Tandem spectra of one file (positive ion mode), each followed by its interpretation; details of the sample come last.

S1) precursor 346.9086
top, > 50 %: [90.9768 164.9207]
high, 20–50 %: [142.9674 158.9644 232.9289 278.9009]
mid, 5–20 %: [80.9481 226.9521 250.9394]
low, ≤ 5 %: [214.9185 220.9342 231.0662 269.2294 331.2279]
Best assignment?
Reads as inorganic or metal-containing ion. RT 36 s.

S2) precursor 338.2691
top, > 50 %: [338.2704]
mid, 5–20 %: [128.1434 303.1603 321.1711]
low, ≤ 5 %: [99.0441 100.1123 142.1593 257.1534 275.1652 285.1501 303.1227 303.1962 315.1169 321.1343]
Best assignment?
Small ions: 142.1593 C9H20N+, 128.1434 C8H18N+, 100.1123 C6H14N+, 99.0441 C5H7O2+. Formula: undetermined. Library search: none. RT 431 s.

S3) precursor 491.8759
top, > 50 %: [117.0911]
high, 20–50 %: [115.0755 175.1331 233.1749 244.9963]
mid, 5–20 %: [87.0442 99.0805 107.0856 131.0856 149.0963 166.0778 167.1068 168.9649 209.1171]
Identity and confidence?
Small ions: 167.1068 C10H15O2+, 149.0963 C10H13O+, 131.0856 C10H11+, 117.0911 C6H13O2+, 115.0755 C6H11O2+, 107.0856 C8H11+, 99.0805 C6H11O+, 87.0442 C4H7O2+. Formula: undetermined. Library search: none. RT 645 s.

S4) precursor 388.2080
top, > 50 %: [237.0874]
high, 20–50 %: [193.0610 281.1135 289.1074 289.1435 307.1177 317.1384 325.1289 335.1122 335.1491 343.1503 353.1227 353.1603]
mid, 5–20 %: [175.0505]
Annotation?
Precursor loses C2H7N to 343.1503. Formula: undetermined. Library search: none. RT 276 s.

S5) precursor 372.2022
top, > 50 %: [291.1229 [C16H19O5+ loss of C2H11NO2] 309.1335 [C16H21O6+ loss of C2H9NO] 319.1544 [C18H23O5+ loss of 2 H2O + NH3] 337.1279 337.1650 [C18H25O6+ loss of H2O + NH3] 355.1385]
high, 20–50 %: [103.0390 [C4H7O3+] 245.1175 [C15H17O3+ loss of C3H13NO4] 263.1282 [C15H19O4+ loss of C3H11NO3] 273.1125 [C16H17O4+ loss of C2H13NO3] 273.1488 [C17H21O3+ loss of CH9NO4] 291.1588 [C17H23O4+ loss of CH7NO3] 301.1432 [C18H21O4+ loss of H9NO3] 319.1173]
Which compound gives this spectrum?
Likely formula C18H26O7 ([M+NH4]+, ion C18H30NO7+). RT 307 s.

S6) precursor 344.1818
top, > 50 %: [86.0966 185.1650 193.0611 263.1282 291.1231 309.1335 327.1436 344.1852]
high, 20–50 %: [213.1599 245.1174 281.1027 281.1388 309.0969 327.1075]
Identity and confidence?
Small ions: 86.0966 C5H12N+. Possible markers: 86.0966 (leucine or isoleucine immonium). Formula: undetermined. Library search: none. RT 257 s.

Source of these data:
Source given for the study: environmental samples
Mass spectrometer: Q Exactive
Study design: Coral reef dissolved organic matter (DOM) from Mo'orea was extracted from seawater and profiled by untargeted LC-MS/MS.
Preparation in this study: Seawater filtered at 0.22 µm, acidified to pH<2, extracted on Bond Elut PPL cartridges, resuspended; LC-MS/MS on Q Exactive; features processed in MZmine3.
Material: seawater DOM (PPL extract)
Method: Q Exactive LC-MS/MS, PPL extract
Setting: coral reef, Mo'orea
Dataset: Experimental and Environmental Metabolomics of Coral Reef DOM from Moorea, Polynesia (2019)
